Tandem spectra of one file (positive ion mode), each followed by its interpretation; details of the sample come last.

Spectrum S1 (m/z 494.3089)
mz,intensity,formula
57.0700,1,
86.0962,3,
95.0853,1,
100.1118,2,
101.0595,2,
101.0958,1,
107.0486,2,
119.0700,1,
135.0801,48,C9H11O+
136.0836,2,
173.0956,15,C12H13O+
191.1062,2,
209.1166,100,C12H17O3+ (*C(C)(C)c1ccc(OCC(O)CO)cc1)
210.1200,7,
235.1317,2,
253.1424,2,
309.2052,3,
341.1729,2,
Interpretation: Likely CCCCOCCOCC(O)COc1ccc(C(C)(C)c2ccc(OCC(O)CO)cc2)cc1 (C27H40O7, [M+NH4]+). Class: Benzene and substituted derivatives. Elutes at 5.6 min.
Possible structures for C27H40O7 [M+NH4]+ (probability): CCCCOCCOCC(O)COc1ccc(C(C)(C)c2ccc(OCC(O)CO)cc2)cc1: 0.78; not listed: 0.22

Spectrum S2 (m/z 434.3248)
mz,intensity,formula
56.0496,2,
81.0697,2,
86.0962,5,C5H12N+
95.0853,2,
102.0547,8,C4H8NO2+
107.0851,2,
112.1118,21,C7H14N+
119.0851,2,
121.1007,2,
130.1223,4,C7H16NO+
134.0960,3,
158.1171,100,C8H16NO2+
159.1205,5,
161.1320,3,
346.1556,13,
347.1589,2,
388.3196,3,
434.3257,21,C26H44NO4+ precursor
Interpretation: Tentative composition C26H44NO4+. Elutes at 5.6 min.

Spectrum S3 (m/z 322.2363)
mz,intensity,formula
95.0853,11,C7H11+
105.0696,15,C8H9+
119.0852,14,C9H11+
145.1008,87,C11H13+
157.1007,10,C12H13+
159.1164,68,C12H15+
161.1320,14,C12H17+
173.1319,10,C13H17+
185.1320,57,
186.1353,12,
187.1113,75,
189.1632,13,C14H21+
205.1218,22,C13H17O2+
213.1632,23,C16H21+
231.1737,100,C16H23O+
259.1686,56,C17H23O2+
277.1790,95,C17H25O3+
278.1818,11,
Interpretation: Tentative composition C19H32NO3+. Elutes at 5.6 min.

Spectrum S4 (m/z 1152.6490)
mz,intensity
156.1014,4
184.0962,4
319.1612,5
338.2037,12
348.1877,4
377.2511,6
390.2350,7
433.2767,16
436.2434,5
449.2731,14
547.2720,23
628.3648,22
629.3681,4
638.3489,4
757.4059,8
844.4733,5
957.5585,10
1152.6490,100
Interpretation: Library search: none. Formula: undetermined. Fragments with one fitting formula: 156.1014 C8H14NO2+. Elutes at 5.6 min.

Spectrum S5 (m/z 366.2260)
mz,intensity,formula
81.0697,25,C6H9+
86.0598,25,C4H8NO+
93.0696,23,C7H9+
95.0853,27,C7H11+
105.0696,16,C8H9+
107.0852,25,C8H11+
109.1009,19,C8H13+
112.0754,14,C6H10NO+
119.0852,27,C9H11+
121.1008,21,C9H13+
133.1008,20,C10H13+
135.1164,16,C10H15+
145.1007,14,C11H13+
147.1163,16,C11H15+
159.1163,15,C12H15+
175.1476,14,C13H19+
348.2157,100,C20H30NO4+
349.2516,42,
Interpretation: Ion C20H32NO5+, likely [M+H]+ of C20H31NO5; structure open. Elutes at 5.5 min.

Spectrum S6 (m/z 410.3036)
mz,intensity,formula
124.0754,15,C7H10NO+
130.0236,28,
147.1164,15,C11H15+
152.1066,26,C9H14NO+
168.1015,32,C9H14NO2+
180.1378,55,C11H18NO+
187.1477,100,C14H19+
214.1068,46,
222.1483,16,C13H20NO2+
253.1944,21,C19H25+
265.1579,23,C19H21O+
283.1685,43,C19H23O2+
340.2622,68,C23H34NO+
351.2674,16,C25H35O+
368.2571,39,C24H34NO2+
382.2729,58,C25H36NO2+
392.2572,22,
410.3056,53,C27H40NO2+ precursor
Interpretation: Tentative composition C27H40NO2+. Elutes at 5.6 min.

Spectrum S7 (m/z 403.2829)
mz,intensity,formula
81.0696,75,C6H9+
93.0696,59,C7H9+
95.0852,100,C7H11+
105.0696,35,C8H9+
107.0852,66,C8H11+
109.1009,53,C8H13+
119.0851,46,C9H11+
121.1008,77,C9H13+
133.1007,41,C10H13+
135.1163,51,C10H15+
145.1007,30,C11H13+
147.1163,43,C11H15+
149.1320,35,C11H17+
159.1163,36,C12H15+
161.1319,31,C12H17+
367.2616,45,C25H35O2+
385.2725,46,C25H37O3+
403.2833,37,C25H39O4+ precursor
Interpretation: [M+H]+ of C25H38O4; best candidate, uncertain: terpestacin, CC1=CCC2(C)C(=O)C(O)=C(C(C)CO)C2CC=C(C)C(O)CCC(C)=CCC1. Elutes at 5.5 min.
Possible structures for C25H38O4 [M+H]+ (probability): terpestacin, CC1=CCC2(C)C(=O)C(O)=C(C(C)CO)C2CC=C(C)C(O)CCC(C)=CCC1: 0.51; not listed: 0.49

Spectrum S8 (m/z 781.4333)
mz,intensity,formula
71.0490,42,C4H7O+
85.0282,100,C4H5O2+
95.0489,13,C6H7O+
109.1009,9,C8H13+
111.0438,7,C6H7O2+
111.0801,11,C7H11O+
113.0593,8,C6H9O2+
121.1009,7,C9H13+
127.0386,9,C6H7O3+
129.0542,46,C6H9O3+
147.0647,17,C6H11O4+
147.1164,10,C11H15+
157.1006,19,C12H13+
159.1164,7,C12H15+
253.1943,55,C19H25+
271.2049,13,C19H27O+
703.4017,29,C39H59O11+
704.4046,8,
Interpretation: Ion C41H65O14+, likely [M+H]+ of C41H64O14; structure open. Elutes at 5.6 min.

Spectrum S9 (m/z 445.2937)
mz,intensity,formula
67.0542,25,C5H7+
85.0646,93,C5H9O+
95.0489,22,C6H7O+
97.0646,17,C6H9O+
100.1118,20,
113.0594,85,C6H9O2+
170.1170,30,
214.1069,39,
267.1736,100,C19H23O+
297.2203,70,C21H29O+
351.2304,23,C24H31O2+
369.2411,18,C24H33O3+
391.2618,25,C27H35O2+
409.2723,76,C27H37O3+
410.2725,20,
427.2825,70,C27H39O4+
428.2837,19,
445.2935,94,C27H41O5+ precursor
Interpretation: Ion C27H41O5+, likely [M+H]+ of C27H40O5; structure open. Elutes at 5.6 min.

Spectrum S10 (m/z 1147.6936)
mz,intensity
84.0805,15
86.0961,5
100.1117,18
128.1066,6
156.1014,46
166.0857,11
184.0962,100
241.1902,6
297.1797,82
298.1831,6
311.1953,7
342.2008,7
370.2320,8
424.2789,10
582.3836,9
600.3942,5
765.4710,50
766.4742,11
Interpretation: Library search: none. Formula: undetermined. Fragments with one fitting formula: 156.1014 C8H14NO2+, 128.1066 C7H14NO+, 100.1117 C6H14N+, 84.0805 C5H10N+. Commonly read as 84.0805 (lysine or pipecolate immonium), though other structures fit. Elutes at 5.6 min.

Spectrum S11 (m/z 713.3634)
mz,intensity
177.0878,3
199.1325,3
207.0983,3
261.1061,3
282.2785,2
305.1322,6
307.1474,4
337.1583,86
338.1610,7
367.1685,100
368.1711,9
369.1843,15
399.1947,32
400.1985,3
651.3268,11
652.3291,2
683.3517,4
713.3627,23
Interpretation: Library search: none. Formula: undetermined. Elutes at 5.7 min.

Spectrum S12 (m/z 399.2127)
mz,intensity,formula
81.0696,4,C6H9+
93.0697,4,C7H9+
95.0853,4,C7H11+
105.0696,6,C8H9+
107.0853,5,C8H11+
109.1010,3,C8H13+
119.0852,4,C9H11+
145.1008,8,C11H13+
159.1163,5,C12H15+
177.0517,34,C8H10NaO3+
178.0856,3,
188.0549,4,
196.0962,7,
201.1632,20,C15H21+
245.1505,41,C14H22NaO2+
246.1538,4,
382.2370,5,
399.2119,100,C22H32NaO5+ precursor
Interpretation: Ion C22H32NaO5+, likely [M+Na]+ of C22H32O5; structure open. This scan alone may not settle the call. Elutes at 5.7 min.

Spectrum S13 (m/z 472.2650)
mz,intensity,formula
81.0708,1,
95.0502,1,
95.0866,1,
107.0866,1,
121.1008,2,C9H13+
157.1006,1,C12H13+
159.1162,1,C12H15+
236.0883,1,C10H15NNaO4+
253.1944,4,C19H25+
259.1663,2,C15H24NaO2+
261.0954,1,
271.2048,6,C19H27O+
318.1663,1,C16H25NNaO4+
395.2932,3,
436.2444,1,
454.2552,19,C25H37NNaO5+
455.2587,3,
472.2654,100,C25H39NNaO6+ precursor
Interpretation: Ion C25H39NNaO6+, likely [M+Na]+ of C25H39NO6; structure open. Elutes at 5.6 min.

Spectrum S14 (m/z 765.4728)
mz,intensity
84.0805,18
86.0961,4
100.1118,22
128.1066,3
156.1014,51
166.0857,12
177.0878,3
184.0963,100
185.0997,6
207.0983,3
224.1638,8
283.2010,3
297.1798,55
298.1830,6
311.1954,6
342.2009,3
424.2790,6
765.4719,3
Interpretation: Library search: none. Formula: undetermined. Fragments with one fitting formula: 156.1014 C8H14NO2+, 100.1118 C6H14N+, 84.0805 C5H10N+. Commonly read as 84.0805 (lysine or pipecolate immonium), though other structures fit. Elutes at 5.6 min.

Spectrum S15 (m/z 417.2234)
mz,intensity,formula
58.0652,2,
81.0697,3,C6H9+
95.0853,3,C7H11+
107.0853,2,C8H11+
109.1008,2,C8H13+
119.0852,10,C9H11+
120.0886,5,
134.0961,4,
143.0811,2,
156.0388,3,
159.1165,2,C12H15+
161.1322,3,C12H17+
188.0550,2,
199.1476,2,C15H19+
200.0913,3,
325.1765,6,C19H26NaO3+
398.2730,3,
417.2227,100,C22H34NaO6+ precursor
Interpretation: Tentative composition C22H34NaO6+. This ion alone may not settle the call. Elutes at 5.6 min.

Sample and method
Organism: Alternaria
Mass spectrometer: Q Exactive
Run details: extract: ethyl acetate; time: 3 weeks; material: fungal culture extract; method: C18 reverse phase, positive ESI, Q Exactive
Data set: Chemical and Genetic Fungal Diversity
Tags: LCMS, ALTERNARIA
